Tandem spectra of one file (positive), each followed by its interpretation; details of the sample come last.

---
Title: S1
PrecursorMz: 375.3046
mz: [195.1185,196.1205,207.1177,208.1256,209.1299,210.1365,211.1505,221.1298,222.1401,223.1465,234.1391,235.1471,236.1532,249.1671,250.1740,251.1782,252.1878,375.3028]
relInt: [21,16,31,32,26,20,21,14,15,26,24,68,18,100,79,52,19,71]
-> Tentative composition C28H39+. A better scan would help confirm this. tR 8.7 min.

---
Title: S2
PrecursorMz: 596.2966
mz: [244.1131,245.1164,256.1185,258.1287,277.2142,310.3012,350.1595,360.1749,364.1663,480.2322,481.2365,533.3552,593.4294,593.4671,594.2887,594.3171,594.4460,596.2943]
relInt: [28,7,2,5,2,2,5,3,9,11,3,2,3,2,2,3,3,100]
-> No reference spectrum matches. Ranked ion formulas (unconfirmed): C32H42N3O8+, score 0.10. tR 8.8 min.

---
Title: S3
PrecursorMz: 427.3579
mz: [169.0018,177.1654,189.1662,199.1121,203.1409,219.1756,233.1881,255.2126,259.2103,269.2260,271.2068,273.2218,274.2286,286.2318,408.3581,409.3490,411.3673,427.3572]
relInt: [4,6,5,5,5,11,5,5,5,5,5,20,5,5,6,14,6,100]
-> The ion is C29H47O2+. A better scan would help confirm this. tR 8.8 min.

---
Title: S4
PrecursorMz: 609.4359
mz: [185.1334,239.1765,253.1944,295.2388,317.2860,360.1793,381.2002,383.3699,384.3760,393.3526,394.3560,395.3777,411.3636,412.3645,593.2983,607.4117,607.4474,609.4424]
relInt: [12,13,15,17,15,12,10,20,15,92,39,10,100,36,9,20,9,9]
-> The ion is C35H61O8+. A better scan would help confirm this. tR 8.8 min.

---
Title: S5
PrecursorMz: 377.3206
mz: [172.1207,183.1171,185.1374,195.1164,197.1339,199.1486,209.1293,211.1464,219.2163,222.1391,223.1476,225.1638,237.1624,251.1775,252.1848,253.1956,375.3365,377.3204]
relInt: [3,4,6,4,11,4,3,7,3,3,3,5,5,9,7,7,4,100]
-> Tentative composition C28H41+. A better scan would help confirm this. tR 8.9 min.

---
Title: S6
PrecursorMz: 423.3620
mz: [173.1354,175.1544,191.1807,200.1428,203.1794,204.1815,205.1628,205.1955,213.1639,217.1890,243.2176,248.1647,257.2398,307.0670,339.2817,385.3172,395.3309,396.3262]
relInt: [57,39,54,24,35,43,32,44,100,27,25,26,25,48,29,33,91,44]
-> Tentative composition C30H47O+. Much of the strong signal is not assigned to this ion. tR 9.0 min.

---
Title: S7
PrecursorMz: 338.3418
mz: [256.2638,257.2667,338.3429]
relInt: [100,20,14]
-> Likely N-cyclohexylhexadecanamide, CCCCCCCCCCCCCCCC(=O)NC1CCCCC1 or a close isomer (C22H43NO, [M+H]+). Confidence 0.74. tR 9.0 min.
Peak assignments: 256.2638: C16H34NO+ (C6H10 lost) | 338.3429: C22H44NO+ (precursor)
Chance of each structure for C22H43NO [M+H]+: N-cyclohexylhexadecanamide, CCCCCCCCCCCCCCCC(=O)NC1CCCCC1, p=0.74 | other, p=0.26

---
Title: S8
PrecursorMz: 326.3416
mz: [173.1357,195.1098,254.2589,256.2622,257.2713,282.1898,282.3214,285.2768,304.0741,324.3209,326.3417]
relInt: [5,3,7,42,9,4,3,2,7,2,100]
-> Likely amylamine-C16:0, CCCCCCCCCCCCCCCC(=O)NCCCCC or a close isomer (C21H43NO, [M+H]+). A better scan would help confirm this. Confidence 0.70. tR 9.1 min.
Peak assignments: 256.2622: C16H34NO+ (C5H10 lost) | 326.3417: C21H44NO+ (precursor)
Chance of each structure for C21H43NO [M+H]+: amylamine-C16:0, CCCCCCCCCCCCCCCC(=O)NCCCCC, p=0.13 | other, p=0.87

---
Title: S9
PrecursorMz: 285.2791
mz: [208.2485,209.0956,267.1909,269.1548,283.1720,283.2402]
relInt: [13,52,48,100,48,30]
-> Tentative composition C18H37O2+. tR 9.1 min.

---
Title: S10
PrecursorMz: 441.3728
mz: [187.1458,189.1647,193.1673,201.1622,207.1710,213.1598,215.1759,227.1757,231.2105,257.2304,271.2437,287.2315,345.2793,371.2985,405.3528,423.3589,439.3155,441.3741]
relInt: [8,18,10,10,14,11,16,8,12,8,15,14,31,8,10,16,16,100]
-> The ion is C30H49O2+. tR 9.1 min.

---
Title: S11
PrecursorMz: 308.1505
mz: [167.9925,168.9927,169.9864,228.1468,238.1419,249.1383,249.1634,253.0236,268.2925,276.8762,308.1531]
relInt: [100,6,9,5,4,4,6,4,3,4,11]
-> Tentative composition C17H26NS2+. A better scan would help confirm this. Confidence 0.67. tR 9.1 min.
Peak assignments: 167.9925: C7H6NS2+ | 308.1531: C17H26NS2+ (precursor)
Chance of each structure for C17H25NS2 [M+H]+: 2-decylsulfanyl-1,3-benzothiazole, CCCCCCCCCCSc1nc2ccccc2s1, p=0.24 | other, p=0.76

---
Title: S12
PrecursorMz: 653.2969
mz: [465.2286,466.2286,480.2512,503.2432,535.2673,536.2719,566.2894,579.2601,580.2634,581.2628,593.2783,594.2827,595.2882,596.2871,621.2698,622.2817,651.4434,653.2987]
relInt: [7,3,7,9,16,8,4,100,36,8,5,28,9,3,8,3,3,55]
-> Likely formula C37H40N4O7 ([M+H]+, ion C37H41N4O7+). Confidence 0.77. tR 9.2 min.
Peak assignments: 579.2601: C34H35N4O5+ (C3H6O2 lost) | 621.2698: C36H37N4O6+ (CH4O lost) | 653.2987: C37H41N4O7+ (precursor)
Chance of each structure for C37H40N4O7 [M+H]+: C=Cc1c2[nH]c(c1C)C=C1N=C(C(=C(O)C(=O)OC)C3=NC(=CC4=NC(=C2)C(C)=C4CC)C(C)=C3C(=O)OC)C(CCC(=O)OC)C1C, p=0.13 | other, p=0.87

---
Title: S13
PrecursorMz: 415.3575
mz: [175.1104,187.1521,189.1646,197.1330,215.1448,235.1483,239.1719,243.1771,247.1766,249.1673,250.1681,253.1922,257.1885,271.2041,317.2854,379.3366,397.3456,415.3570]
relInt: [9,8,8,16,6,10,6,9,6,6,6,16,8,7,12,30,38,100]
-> The ion is C28H47O2+. tR 9.2 min.

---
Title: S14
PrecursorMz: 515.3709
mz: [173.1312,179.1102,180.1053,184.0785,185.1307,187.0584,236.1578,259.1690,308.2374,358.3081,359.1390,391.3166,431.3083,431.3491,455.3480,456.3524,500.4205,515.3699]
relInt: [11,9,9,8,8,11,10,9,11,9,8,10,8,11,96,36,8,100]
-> Likely formula C30H52O5 ([M+Na]+, ion C30H52NaO5+). Confidence 0.81. tR 9.5 min.
Peak assignments: 187.0584: C6H12NaO5+ | 259.1690: C17H23O2+ | 391.3166: C23H44NaO3+ | 431.3491: C26H48NaO3+ (C4H4O2 lost) | 455.3480: C28H48NaO3+ (C2H4O2 lost) | 515.3699: C30H52NaO5+ (precursor)
Chance of each structure for C30H52O5 [M+Na]+: 25-acetoxy-ergosta-3beta,5alpha,6beta-triol, CC(=O)OC(C)(C)C(C)CCC(C)C1CCC2C3CC(O)C4(O)CC(O)CCC4(C)C3CCC12C, p=0.20 | CC(=O)OC(C)(C)C(C)CCC(C)C1CCC2C3CC(O)C4CC(O)CCC4(C)C3(O)CCC12C, p=0.10 | other, p=0.70

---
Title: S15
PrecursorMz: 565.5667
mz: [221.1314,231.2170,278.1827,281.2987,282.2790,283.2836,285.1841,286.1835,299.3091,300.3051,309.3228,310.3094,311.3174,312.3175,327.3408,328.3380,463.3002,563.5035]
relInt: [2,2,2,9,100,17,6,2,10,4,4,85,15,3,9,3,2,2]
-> Likely N-[2-(hexadecanoylamino)ethyl]octadecanamide, CCCCCCCCCCCCCCCCCC(=O)NCCNC(=O)CCCCCCCCCCCCCCC or a close isomer (C36H72N2O2, [M+H]+). A better scan would help confirm this. Confidence 0.74. tR 9.5 min.
Peak assignments: 282.2790: C18H36NO+ | 310.3094: C20H40NO+
Chance of each structure for C36H72N2O2 [M+H]+: N-[2-(hexadecanoylamino)ethyl]octadecanamide, CCCCCCCCCCCCCCCCCC(=O)NCCNC(=O)CCCCCCCCCCCCCCC, p=0.74 | other, p=0.26

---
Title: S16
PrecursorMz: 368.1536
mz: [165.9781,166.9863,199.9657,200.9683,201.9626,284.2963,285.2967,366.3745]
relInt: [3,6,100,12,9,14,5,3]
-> Tentative composition C19H30NS3+. Much of the strong signal is not assigned to this ion. tR 9.6 min.

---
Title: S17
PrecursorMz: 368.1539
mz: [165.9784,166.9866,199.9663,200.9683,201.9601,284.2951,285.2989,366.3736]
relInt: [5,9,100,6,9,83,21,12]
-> Tentative composition C19H30NS3+. Much of the strong signal is not assigned to this ion. tR 9.6 min.

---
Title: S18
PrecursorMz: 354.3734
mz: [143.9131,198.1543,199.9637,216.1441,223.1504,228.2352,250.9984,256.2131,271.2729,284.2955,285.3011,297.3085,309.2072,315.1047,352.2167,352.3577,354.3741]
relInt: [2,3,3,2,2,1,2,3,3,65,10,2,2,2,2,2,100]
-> Likely formula C23H47NO ([M+H]+, ion C23H48NO+). A better scan would help confirm this. Confidence 0.83. tR 9.6 min.
Peak assignments: 284.2955: C18H38NO+ (C5H10 lost) | 354.3741: C23H48NO+ (precursor)

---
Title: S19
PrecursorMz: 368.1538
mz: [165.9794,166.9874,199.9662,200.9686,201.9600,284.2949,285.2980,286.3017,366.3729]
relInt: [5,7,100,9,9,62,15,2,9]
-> Tentative composition C19H30NS3+. Much of the strong signal is not assigned to this ion. tR 9.6 min.

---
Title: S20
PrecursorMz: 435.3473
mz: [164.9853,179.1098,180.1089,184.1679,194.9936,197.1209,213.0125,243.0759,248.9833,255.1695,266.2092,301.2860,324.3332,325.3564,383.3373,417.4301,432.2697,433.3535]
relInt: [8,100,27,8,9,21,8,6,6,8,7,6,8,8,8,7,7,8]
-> Tentative composition C27H47O4+. Much of the strong signal is not assigned to this ion. tR 9.6 min.

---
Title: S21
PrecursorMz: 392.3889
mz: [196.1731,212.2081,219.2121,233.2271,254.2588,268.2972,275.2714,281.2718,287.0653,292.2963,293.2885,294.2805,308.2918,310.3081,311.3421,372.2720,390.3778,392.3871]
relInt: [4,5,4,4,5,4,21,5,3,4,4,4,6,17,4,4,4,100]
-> Tentative composition C26H50NO+. A better scan would help confirm this. tR 9.7 min.

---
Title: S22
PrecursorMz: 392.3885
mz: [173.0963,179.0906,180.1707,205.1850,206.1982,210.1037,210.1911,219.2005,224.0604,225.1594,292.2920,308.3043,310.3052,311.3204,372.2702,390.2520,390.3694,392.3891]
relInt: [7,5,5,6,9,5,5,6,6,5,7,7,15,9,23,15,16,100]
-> The ion is C26H50NO+. A better scan would help confirm this. tR 9.8 min.

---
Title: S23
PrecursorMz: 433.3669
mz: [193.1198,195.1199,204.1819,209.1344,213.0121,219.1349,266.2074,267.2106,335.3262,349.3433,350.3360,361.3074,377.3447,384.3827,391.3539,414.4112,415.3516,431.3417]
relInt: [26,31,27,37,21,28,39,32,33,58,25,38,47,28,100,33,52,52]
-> Tentative composition C28H49O3+. A better scan would help confirm this. tR 9.8 min.

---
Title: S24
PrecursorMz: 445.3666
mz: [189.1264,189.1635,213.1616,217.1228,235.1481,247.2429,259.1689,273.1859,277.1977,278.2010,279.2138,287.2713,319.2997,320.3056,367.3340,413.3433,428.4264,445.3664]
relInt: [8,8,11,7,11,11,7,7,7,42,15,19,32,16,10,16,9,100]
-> Tentative composition C29H49O3+. A better scan would help confirm this. tR 9.8 min.

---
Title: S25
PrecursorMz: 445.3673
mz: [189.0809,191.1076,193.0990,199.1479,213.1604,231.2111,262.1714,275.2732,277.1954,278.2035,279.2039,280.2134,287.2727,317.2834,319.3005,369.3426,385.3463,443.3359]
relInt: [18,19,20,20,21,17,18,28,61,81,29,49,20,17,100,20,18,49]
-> Likely formula C29H48O3 ([M+H]+, ion C29H49O3+). tR 9.8 min.

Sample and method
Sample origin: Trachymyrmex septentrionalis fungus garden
Instrument: maXis
Study design: Fungus garden samples from the ant Trachymyrmex septentrionalis were collected at several sites and extracted for untargeted LC-MS/MS. The data serve as a test set for the Network Annotation Propagation tool, with no experimental comparison.
Sample: extract: dichloromethane/methanol; material: fungus garden; method: C18 reversed phase, ESI, maXis Q-TOF
Data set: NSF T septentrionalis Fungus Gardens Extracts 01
